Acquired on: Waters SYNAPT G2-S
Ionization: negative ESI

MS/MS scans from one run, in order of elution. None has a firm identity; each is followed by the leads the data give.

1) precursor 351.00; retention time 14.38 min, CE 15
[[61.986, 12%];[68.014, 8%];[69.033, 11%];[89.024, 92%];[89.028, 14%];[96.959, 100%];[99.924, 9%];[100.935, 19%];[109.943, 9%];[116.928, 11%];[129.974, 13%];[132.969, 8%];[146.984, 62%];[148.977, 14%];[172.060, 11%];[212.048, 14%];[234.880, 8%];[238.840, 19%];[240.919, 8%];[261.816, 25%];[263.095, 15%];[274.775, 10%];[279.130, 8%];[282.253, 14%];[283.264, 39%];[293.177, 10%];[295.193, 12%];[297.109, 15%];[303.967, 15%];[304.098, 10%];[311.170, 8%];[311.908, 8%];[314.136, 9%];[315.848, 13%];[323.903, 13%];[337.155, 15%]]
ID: Formula: undetermined. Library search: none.

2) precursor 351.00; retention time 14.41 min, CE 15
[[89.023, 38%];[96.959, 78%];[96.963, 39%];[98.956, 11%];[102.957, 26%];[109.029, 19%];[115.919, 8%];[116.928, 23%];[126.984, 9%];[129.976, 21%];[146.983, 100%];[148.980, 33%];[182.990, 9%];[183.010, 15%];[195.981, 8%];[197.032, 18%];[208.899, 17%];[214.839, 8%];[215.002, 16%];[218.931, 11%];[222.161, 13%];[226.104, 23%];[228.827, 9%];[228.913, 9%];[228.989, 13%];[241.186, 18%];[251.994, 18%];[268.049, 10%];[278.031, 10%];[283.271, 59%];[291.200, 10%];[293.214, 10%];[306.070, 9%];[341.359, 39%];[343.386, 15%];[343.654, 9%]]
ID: Formula: undetermined. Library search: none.

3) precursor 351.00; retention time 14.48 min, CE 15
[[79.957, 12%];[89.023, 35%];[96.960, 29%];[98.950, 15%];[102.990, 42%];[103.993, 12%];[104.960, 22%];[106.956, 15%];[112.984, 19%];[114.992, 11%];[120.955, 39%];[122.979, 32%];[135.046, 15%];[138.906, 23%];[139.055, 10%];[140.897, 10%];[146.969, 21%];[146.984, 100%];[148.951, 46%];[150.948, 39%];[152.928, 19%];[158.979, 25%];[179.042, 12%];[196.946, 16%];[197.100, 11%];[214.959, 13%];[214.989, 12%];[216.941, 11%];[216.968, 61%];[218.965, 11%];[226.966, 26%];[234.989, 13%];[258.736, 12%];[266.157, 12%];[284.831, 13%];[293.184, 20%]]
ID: Formula: undetermined. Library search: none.
